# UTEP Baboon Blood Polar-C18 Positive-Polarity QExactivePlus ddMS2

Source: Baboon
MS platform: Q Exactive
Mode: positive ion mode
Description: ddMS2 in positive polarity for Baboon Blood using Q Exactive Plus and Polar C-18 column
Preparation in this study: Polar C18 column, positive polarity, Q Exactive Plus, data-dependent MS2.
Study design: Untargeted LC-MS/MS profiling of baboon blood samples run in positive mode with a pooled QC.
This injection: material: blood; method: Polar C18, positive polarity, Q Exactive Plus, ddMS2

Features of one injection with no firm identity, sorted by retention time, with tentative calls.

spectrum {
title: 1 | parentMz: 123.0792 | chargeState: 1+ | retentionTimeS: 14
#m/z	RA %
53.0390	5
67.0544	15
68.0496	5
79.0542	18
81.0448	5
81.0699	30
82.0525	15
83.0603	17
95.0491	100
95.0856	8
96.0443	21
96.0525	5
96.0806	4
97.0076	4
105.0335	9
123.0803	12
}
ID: Small ions: 95.0856 C7H11+, 95.0491 C6H7O+, 83.0603 C4H7N2+, 81.0699 C6H9+, 81.0448 C4H5N2+, 79.0542 C6H7+, 68.0496 C4H6N+, 67.0544 C5H7+.

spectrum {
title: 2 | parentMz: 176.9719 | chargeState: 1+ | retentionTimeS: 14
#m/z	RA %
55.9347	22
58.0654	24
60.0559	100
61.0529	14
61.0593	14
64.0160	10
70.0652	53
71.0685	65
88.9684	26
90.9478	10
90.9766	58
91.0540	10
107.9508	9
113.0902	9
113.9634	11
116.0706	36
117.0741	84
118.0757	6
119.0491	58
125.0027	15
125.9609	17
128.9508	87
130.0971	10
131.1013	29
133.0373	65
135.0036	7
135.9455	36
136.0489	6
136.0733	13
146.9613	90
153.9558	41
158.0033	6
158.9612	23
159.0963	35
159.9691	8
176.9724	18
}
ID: Mass differences fit H2O to 158.9612, CH2O to 146.9613.

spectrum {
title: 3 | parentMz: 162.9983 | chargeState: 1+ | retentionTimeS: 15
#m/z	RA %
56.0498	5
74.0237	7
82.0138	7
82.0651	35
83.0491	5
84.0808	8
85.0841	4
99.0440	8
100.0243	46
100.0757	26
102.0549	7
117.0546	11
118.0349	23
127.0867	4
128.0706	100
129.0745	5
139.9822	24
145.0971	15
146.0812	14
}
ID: Unassigned.

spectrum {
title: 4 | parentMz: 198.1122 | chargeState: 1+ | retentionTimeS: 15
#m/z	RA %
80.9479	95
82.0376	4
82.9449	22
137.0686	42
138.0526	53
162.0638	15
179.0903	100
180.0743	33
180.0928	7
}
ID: Ion formula probably C10H16NO3+. This scan alone may not settle the call. Some main peaks are unassigned, so the spectrum may be mixed.

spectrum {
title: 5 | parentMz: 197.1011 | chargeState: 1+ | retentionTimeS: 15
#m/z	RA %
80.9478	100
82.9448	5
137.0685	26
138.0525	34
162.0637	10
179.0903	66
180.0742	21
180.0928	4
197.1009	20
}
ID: [M+Na]+ of C6H14N4O2, probably Arginine, NC(N)=NCCCC(N)C(=O)O. Likely class: Carboxylic acids and derivatives. Confidence 0.75.
Ranked candidates for C6H14N4O2 [M+Na]+: Arginine, NC(N)=NCCCC(N)C(=O)O 0.75 | other 0.25
Peak assignments: 137.0685: C5H10N2NaO+ loss of CH4N2O | 138.0525: C5H9NNaO2+ loss of CH5N3 | 179.0903: C6H12N4NaO+ loss of H2O | 180.0742: C6H11N3NaO2+ loss of NH3 | 197.1009: C6H14N4NaO2+ precursor

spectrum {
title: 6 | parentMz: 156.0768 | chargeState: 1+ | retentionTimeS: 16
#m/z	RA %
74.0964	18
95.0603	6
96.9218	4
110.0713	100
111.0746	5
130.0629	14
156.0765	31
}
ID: [M+H]+ of C6H9N3O2, probably histidine, NC(Cc1c[nH]cn1)C(=O)O. This scan alone may not settle the call. Confidence 0.84.
Ranked candidates for C6H9N3O2 [M+H]+: histidine, NC(Cc1c[nH]cn1)C(=O)O 0.84 | other 0.16
Peak assignments: 95.0603: C5H7N2+ loss of CH3NO2 | 110.0713: C5H8N3+ histidine immonium | 156.0765: C6H10N3O2+ precursor

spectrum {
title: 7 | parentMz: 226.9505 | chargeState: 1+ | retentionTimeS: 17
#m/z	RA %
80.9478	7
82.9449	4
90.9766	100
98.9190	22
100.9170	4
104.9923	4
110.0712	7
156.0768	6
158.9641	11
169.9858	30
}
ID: Likely inorganic or metal-containing ion. Confidence 0.80.

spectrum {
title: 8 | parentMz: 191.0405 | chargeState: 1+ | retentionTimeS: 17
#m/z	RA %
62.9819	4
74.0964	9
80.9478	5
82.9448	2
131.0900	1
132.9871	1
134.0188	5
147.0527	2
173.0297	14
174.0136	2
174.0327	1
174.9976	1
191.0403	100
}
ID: Mass differences fit NH3 to 174.0136, H2O to 173.0297.

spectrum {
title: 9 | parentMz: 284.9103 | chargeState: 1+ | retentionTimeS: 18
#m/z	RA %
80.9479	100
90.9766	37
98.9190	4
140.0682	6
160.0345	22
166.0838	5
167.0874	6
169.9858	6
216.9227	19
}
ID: Likely inorganic or metal-containing ion. Confidence 0.80.

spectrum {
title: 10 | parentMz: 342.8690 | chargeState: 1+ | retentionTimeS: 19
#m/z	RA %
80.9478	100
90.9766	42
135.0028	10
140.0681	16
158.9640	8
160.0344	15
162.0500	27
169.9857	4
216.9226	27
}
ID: Likely inorganic or metal-containing ion. Confidence 0.80.

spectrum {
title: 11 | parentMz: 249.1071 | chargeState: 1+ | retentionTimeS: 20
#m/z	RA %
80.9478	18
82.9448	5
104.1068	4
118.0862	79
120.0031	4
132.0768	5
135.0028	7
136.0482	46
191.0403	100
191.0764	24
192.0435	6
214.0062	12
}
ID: Ion formula probably C8H14N6NaO2+.

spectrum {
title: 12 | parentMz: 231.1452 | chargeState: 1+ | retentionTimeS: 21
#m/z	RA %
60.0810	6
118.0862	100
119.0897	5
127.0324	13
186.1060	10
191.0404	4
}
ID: Small ions: 118.0862 C5H12NO2+, 60.0810 C3H10N+. Formula candidates: C9H19N4O3+ (48% of fragment height).

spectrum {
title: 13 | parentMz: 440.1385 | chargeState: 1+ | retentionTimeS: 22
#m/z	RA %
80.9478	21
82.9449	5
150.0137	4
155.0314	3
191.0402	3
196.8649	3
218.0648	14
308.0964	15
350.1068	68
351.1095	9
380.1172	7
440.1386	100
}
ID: Likely formula C15H23N5O9 ([M+Na]+, ion C15H23N5NaO9+). This ion alone may not settle the call. Confidence 0.74.
Peak assignments: 155.0314: C5H8NaO4+ | 218.0648: C7H9N5NaO2+ | 308.0964: C10H15N5NaO5+ | 350.1068: C12H17N5NaO6+ loss of C3H6O3 | 380.1172: C13H19N5NaO7+ loss of C2H4O2 | 440.1386: C15H23N5NaO9+ precursor

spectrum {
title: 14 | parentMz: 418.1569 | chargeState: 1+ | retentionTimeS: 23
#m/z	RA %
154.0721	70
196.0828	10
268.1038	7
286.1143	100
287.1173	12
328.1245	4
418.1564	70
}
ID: Likely formula C15H23N5O9 ([M+H]+, ion C15H24N5O9+). Confidence 0.79.
Peak assignments: 154.0721: C5H8N5O+ | 196.0828: C7H10N5O2+ | 286.1143: C10H16N5O5+ | 328.1245: C12H18N5O6+ loss of C3H6O3 | 418.1564: C15H24N5O9+ precursor

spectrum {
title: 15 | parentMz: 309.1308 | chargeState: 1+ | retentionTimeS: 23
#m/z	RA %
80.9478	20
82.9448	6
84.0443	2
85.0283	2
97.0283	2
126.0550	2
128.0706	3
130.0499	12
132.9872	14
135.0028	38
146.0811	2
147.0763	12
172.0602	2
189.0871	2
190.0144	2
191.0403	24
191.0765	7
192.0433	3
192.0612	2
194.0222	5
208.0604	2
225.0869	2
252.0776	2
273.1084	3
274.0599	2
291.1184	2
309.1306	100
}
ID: Ion formula probably C14H22NaO6+. This ion alone may not settle the call. Some main peaks are unassigned, so the spectrum may be mixed.

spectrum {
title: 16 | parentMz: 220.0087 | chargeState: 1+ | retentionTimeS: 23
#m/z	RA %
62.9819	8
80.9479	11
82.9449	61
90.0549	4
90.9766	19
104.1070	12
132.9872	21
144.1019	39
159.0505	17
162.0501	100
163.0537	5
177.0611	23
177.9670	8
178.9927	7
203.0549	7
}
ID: Unknown.
